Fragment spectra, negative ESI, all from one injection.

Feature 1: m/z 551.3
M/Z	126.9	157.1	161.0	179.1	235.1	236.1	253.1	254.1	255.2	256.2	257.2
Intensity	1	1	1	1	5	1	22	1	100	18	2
A weak lead: MGMG 16:0, C25H48O9, [M+CH3COO]-. Another ion of the same compound would help confirm this. Retention time: 8.0 min.

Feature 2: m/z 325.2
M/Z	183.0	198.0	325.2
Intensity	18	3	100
Composition C18H29O3S-; not identified further. This scan alone may not settle the call. Retention time: 7.2 min.

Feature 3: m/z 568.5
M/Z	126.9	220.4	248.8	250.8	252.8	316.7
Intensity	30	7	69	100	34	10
Reads as inorganic or metal-containing ion. This scan alone may not settle the call. Retention time: 6.2 min.

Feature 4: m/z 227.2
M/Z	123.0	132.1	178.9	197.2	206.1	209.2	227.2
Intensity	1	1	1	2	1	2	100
Composition C14H27O2-; not identified further. This scan alone may not settle the call. Retention time: 8.0 min.

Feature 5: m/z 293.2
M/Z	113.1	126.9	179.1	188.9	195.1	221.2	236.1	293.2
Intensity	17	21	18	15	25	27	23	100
Composition C18H29O3-; not identified further. This scan alone may not settle the call. Retention time: 6.9 min.

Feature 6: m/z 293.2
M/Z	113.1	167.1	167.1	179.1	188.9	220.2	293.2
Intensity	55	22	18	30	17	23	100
Composition C18H29O3-; not identified further. This scan alone may not settle the call. Retention time: 6.9 min.

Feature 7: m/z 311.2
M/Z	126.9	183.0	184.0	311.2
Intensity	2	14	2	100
Ion C17H27O3S-, likely [M-H]- of C17H28O3S; structure open. Likely class: Benzene and substituted derivatives. This scan alone may not settle the call. Retention time: 6.9 min.
Ranked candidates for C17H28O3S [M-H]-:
  4-undecan-3-ylbenzenesulfonic acid, CCCCCCCCC(CC)c1ccc(S(=O)(=O)O)cc1 (12%)
  4-undecan-6-ylbenzenesulfonic acid, CCCCCC(CCCCC)c1ccc(S(=O)(=O)O)cc1 (10%)
  C11-LAS, CCCCCCC(CCCC)c1ccc(S(=O)(=O)O)cc1 (6%)
  4-undecan-2-ylbenzenesulfonic acid, CCCCCCCCCC(C)c1ccc(S(=O)(=O)O)cc1 (6%)
  none of these (66%)

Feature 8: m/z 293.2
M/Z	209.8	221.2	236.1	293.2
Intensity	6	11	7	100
Tentative composition C14H29O4S-. This scan alone may not settle the call. Retention time: 7.2 min.

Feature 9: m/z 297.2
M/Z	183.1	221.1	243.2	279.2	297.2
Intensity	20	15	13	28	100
Likely the lipid FA 18:1;O (C18H34O3, [M-H]-). This scan alone may not settle the call. Retention time: 7.0 min.

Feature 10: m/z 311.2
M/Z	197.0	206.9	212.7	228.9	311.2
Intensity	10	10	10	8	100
Composition C17H27O3S-; not identified further. This scan alone may not settle the call. Retention time: 6.8 min.

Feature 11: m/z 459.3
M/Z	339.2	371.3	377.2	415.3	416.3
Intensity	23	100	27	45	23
Composition C28H43O5-; not identified further. This scan alone may not settle the call. Retention time: 7.7 min.

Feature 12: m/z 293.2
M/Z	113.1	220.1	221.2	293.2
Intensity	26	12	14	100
Ion C18H29O3-, likely [M-H]- of C18H30O3; structure open. This scan alone may not settle the call. Retention time: 6.9 min.

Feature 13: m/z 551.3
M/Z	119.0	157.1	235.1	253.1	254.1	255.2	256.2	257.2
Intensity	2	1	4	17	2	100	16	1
A weak lead: MGMG 16:0, C25H48O9, [M+CH3COO]-. Another ion of the same compound would help confirm this. Retention time: 8.0 min.

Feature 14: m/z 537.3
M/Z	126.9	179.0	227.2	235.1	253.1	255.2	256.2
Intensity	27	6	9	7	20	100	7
Tentative composition C26H49O11-. Another ion of the same compound would help confirm this. Retention time: 8.0 min.

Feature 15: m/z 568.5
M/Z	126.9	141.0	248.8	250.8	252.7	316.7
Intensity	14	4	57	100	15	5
Reads as inorganic or metal-containing ion. This scan alone may not settle the call. Retention time: 6.2 min.

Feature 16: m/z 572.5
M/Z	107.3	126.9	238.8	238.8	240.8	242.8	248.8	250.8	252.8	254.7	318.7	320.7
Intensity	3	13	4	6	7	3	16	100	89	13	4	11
Reads as inorganic or metal-containing ion. This scan alone may not settle the call. Retention time: 6.2 min.

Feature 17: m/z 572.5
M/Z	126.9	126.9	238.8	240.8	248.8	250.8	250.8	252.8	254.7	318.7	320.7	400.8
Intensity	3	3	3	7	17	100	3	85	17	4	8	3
Reads as inorganic or metal-containing ion. This scan alone may not settle the call. Retention time: 6.2 min.

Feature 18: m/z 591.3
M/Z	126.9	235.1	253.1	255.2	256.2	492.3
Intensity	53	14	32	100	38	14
Tentative composition C29H51O12-. Another ion of the same compound would help confirm this. Retention time: 7.1 min.

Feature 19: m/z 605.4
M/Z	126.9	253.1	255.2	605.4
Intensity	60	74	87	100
Tentative composition C30H53O12-. This scan alone may not settle the call. Retention time: 7.2 min.

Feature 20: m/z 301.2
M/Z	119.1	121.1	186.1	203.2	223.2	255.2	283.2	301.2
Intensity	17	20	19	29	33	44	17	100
Composition C20H29O2-; not identified further. This scan alone may not settle the call. Retention time: 8.0 min.

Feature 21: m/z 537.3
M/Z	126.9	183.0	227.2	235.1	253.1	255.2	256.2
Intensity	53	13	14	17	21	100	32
Tentative composition C26H49O11-. Another ion of the same compound would help confirm this. Retention time: 8.0 min.

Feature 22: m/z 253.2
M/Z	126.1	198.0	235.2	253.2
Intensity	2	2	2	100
Composition C16H29O2-; not identified further. This scan alone may not settle the call. Retention time: 8.3 min.

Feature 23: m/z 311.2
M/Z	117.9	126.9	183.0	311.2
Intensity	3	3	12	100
Ion C17H27O3S-, likely [M-H]- of C17H28O3S; structure open. Likely class: Benzene and substituted derivatives. This scan alone may not settle the call. Retention time: 6.9 min.
Ranked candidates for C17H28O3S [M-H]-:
  4-undecylbenzenesulfonic acid, CCCCCCCCCCCc1ccc(S(=O)(=O)O)cc1 (47%)
  4-undecan-3-ylbenzenesulfonic acid, CCCCCCCCC(CC)c1ccc(S(=O)(=O)O)cc1 (6%)
  C11-LAS, CCCCCCC(CCCC)c1ccc(S(=O)(=O)O)cc1 (4%)
  none of these (43%)

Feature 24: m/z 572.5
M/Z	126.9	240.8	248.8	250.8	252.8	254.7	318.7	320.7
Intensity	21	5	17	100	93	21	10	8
Reads as inorganic or metal-containing ion. This scan alone may not settle the call. Retention time: 6.2 min.

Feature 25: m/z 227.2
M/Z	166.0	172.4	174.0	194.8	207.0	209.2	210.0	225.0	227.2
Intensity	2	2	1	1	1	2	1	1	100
Tentative composition C14H27O2-. This scan alone may not settle the call. Retention time: 8.0 min.

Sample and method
Organism or sample type: Asparagopsis taxiformis
Mass spectrometer: Bruker timsTOF
Preparation in this study: Freeze-dried biomass extracted with DCM:MeOH 2:1, fractionated by VLC (B', D', F', H', I'); Kinetex C18 reversed phase, water/acetonitrile with formic acid gradient, timsTOF Pro 2, negative ESI, DDA.
Study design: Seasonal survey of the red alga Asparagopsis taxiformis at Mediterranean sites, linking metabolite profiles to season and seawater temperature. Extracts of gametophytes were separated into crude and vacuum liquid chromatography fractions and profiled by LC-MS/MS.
Time: Summer
Material: gametophyte thalli
Sampling year: 2023
Sample metadata: sample source: sample
Project: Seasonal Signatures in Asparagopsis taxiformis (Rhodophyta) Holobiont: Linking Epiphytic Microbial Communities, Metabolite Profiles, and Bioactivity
